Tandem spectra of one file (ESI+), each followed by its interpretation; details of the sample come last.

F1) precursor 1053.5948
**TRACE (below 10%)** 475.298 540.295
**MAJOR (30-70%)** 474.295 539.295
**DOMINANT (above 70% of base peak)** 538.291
Best ion formula, uncertain: C50H90N6NaO12S2+. Another ion of the same compound would help confirm this. Some main peaks are unassigned, so the spectrum may be mixed. RT = 196 s

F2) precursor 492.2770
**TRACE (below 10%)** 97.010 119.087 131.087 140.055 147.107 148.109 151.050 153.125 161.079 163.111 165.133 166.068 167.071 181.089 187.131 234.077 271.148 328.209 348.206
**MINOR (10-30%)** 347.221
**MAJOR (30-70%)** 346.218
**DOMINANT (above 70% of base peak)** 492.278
Precursor loses C6H10O4 to 346.218. Small ions: 163.111 C11H15O+. No confident formula. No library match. RT = 197 s

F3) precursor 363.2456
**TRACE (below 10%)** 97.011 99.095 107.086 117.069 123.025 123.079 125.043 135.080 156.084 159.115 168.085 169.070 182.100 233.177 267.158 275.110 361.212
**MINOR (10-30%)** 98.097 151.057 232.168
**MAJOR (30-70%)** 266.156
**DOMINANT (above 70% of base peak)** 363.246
Likely formula C21H34N2OS ([M+H]+, ion C21H35N2OS+). Estimated probability 0.77. RT = 271 s.
Fragment ions: 97.011 C5H5S+ | 98.097 C6H12N+ | 117.069 C9H9+ | 123.025 C7H7S+ | 125.043 C7H9S+ | 135.080 C9H11O+ | 151.057 C9H11S+ | 156.084 C8H14NS+ | 232.168 C15H22NO+ | 266.156 C15H24NOS+ | 363.246 precursor

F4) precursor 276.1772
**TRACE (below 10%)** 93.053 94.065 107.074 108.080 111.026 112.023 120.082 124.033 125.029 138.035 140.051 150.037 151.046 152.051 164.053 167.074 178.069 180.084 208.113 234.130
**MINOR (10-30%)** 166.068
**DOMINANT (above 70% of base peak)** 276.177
Precursor loses C3H6 to 234.130. Small ions: 108.080 C7H10N+, 94.065 C6H8N+, 93.053 C3H9O3+. No confident formula. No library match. RT = 209 s

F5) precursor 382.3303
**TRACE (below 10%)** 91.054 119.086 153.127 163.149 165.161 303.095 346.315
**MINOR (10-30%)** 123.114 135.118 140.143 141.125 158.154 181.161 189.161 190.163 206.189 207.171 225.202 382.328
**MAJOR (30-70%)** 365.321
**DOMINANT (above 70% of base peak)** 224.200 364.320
Likely formula C23H43NO3 ([M+H]+, ion C23H44NO3+). Estimated probability 0.77. RT = 327 s.
Fragment ions: 91.054 C7H7+ | 119.086 C9H11+ | 140.143 C9H18N+ | 153.127 C10H17O+ | 158.154 C9H20NO+ | 206.189 C14H24N+ | 224.200 C14H26NO+ | 364.320 C23H42NO2+ | 382.328 precursor

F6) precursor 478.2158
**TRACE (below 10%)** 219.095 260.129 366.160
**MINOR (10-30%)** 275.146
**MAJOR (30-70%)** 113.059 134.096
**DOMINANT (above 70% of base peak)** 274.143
Small ions: 134.096 C9H12N+, 113.059 C6H9O2+. Ranked ion formulas (unconfirmed): C27H32N3O3S+ (score 0.18, explains 92%). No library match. RT = 268 s

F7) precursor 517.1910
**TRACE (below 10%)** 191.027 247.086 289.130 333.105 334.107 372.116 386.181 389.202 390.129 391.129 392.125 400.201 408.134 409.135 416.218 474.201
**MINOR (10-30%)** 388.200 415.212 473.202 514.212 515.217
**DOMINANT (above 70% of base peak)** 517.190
Precursor loses CO2 to 473.202. No confident formula. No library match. RT = 292 s

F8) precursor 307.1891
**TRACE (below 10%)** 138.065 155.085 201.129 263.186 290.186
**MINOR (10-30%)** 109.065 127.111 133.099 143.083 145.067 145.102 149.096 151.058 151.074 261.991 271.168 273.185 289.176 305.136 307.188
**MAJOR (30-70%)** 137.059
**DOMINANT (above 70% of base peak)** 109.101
Best ion formula, uncertain: C18H27O4+. Estimated probability 0.90. RT = 177 s.
Fragment ions: 109.065 C7H9O+ | 109.101 C8H13+ | 127.111 C8H15O+ | 137.059 C8H9O2+ | 149.096 C10H13O+ | 155.085 C12H11+ | 271.168 C18H23O2+ | 307.188 precursor

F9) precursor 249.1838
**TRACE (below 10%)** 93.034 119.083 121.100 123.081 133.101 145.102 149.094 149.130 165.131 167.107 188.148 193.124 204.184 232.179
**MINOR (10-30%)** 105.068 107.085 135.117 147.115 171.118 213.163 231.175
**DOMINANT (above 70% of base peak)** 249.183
Precursor loses 2 H2O to 213.163. Small ions: 135.117 C10H15+, 133.101 C10H13+, 123.081 C8H11O+, 121.100 C9H13+, 107.085 C8H11+, 93.034 C6H5O+. No confident formula. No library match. RT = 328 s

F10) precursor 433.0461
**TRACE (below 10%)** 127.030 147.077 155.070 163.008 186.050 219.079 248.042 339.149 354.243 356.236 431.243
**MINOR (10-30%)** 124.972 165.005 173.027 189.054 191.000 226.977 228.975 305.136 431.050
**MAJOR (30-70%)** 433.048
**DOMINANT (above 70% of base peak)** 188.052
Ranked ion formulas (unconfirmed): C20H12F3N2O4S+ (score 0.53, explains 74%). If right, neutral C20H11F3N2O4S, [M+H]+. If C20H12F3N2O4S+: peaks explained: 219.079 C16H11O+, 127.030 C5H4FN2O+. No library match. RT = 330 s

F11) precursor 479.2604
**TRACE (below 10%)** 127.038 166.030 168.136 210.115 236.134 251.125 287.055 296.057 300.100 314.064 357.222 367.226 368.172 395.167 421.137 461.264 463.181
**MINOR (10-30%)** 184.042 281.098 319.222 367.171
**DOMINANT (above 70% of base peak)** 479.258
Best ion formula, uncertain: C24H40NaO8+. RT = 215 s

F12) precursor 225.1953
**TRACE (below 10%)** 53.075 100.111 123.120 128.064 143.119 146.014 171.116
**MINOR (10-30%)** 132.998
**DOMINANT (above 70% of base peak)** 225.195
Best ion formula, uncertain: C13H25N2O+. RT = 198 s

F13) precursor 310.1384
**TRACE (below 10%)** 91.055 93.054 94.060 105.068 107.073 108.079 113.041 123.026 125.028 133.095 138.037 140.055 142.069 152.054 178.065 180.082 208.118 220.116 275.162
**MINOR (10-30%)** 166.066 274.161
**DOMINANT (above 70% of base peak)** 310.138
Precursor loses HCl to 274.161. Small ions: 93.054 C3H9O3+. No confident formula. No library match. RT = 217 s

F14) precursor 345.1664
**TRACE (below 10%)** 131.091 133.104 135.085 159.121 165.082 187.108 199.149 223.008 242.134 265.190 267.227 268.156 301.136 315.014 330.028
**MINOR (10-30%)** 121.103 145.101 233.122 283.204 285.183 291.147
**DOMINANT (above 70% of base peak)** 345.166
Best ion formula, uncertain: C18H26NaO5+. RT = 191 s

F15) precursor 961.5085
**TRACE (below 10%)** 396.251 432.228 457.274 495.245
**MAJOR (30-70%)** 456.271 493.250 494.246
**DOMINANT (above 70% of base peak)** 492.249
[2M+Na]+ of C25H40ClNO5; best candidate, uncertain: Luquilloamide F, CC(=O)OC1C(C)C(C)(O)C(C(=CCl)CCNC(=O)CCC=CC(C)(C)C)C(=O)C1(C)C. Another ion of the same compound would help confirm this. Estimated probability 0.54. RT = 323 s

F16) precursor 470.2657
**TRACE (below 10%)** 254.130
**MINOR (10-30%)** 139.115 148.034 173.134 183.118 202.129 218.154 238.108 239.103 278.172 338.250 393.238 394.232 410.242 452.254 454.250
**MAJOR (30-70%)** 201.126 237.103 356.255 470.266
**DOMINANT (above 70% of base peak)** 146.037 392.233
[M+H]+ of C25H40ClNO5; best candidate, uncertain: Luquilloamide F, CC(=O)OC1C(C)C(C)(O)C(C(=CCl)CCNC(=O)CCC=CC(C)(C)C)C(=O)C1(C)C. Class: Prenol lipids. Estimated probability 0.61. RT = 321 s.
Fragment ions: 146.037 C6H9ClNO+ | 201.126 C14H17O+ | 218.154 C14H20NO+ | 237.103 C14H18ClO+ | 239.103 C10H20ClO4+ | 254.130 C14H21ClNO+ | 392.233 C23H35ClNO2+ | 452.254 C25H39ClNO4+ | 470.266 precursor
Ranked candidates for C25H40ClNO5 [M+H]+: Luquilloamide F, CC(=O)OC1C(C)C(C)(O)C(C(=CCl)CCNC(=O)CCC=CC(C)(C)C)C(=O)C1(C)C (0.61) | something else (0.39)

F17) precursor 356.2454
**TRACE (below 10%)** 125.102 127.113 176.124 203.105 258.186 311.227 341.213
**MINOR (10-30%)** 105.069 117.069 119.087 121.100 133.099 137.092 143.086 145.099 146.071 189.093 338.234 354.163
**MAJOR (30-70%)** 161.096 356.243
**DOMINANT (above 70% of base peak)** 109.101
Precursor loses H2O to 338.234. Small ions: 121.100 C9H13+, 109.101 C8H13+, 105.069 C8H9+. No confident formula. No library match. RT = 201 s

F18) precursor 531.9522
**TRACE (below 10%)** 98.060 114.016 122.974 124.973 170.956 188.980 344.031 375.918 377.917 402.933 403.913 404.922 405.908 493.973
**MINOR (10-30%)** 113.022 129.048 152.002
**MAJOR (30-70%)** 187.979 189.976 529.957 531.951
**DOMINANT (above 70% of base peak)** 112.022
Best ion formula, uncertain: C15H15BrN7O4S3+. Estimated probability 0.51. RT = 290 s.
Fragment ions: 98.060 C5H8NO+ | 112.022 C5H6NS+ | 113.022 C3H3N3O2+• | 122.974 C2H3O4S+ | 124.973 C2H5O2S2+ | 129.048 C5H9N2S+ | 189.976 C6H6O3S2+• | 402.933 C12H12BrN4OS3+ | 403.913 C7H11BrN5O4S3+ | 405.908 C10H9BrN5O2S3+ | 531.951 precursor

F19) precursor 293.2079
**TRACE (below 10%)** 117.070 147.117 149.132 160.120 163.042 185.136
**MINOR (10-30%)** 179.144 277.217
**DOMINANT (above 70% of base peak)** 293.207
No confident formula. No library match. RT = 338 s

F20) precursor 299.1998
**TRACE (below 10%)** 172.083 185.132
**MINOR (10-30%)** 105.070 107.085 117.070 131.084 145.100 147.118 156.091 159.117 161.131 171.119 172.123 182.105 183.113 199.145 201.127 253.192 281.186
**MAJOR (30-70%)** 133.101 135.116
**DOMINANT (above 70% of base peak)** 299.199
The ion is C20H27O2+. RT = 259 s

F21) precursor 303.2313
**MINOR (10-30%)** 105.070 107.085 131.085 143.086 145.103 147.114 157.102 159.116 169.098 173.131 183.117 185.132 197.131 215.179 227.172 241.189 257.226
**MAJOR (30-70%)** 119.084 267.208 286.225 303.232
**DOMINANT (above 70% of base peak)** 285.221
The ion is C20H31O2+. RT = 204 s

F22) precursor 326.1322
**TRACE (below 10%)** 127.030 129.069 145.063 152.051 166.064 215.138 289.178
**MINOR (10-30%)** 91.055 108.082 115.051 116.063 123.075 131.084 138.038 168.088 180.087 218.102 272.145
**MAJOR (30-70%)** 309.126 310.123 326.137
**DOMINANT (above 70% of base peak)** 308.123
Small ions: 129.069 C10H9+. No confident formula. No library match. RT = 180 s

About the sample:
Organism or sample type: Alcyonacea (coral)
Mass spectrometer: maXis 4G
Study design: Extracts of coral samples and some cyanobacterial collections were profiled by LC-MS/MS for a GNPS molecular networking survey.
Preparation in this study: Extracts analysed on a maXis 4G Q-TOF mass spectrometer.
Run details: material: coral extract; method: maXis 4G, LC-MS/MS
Project: SIO coral
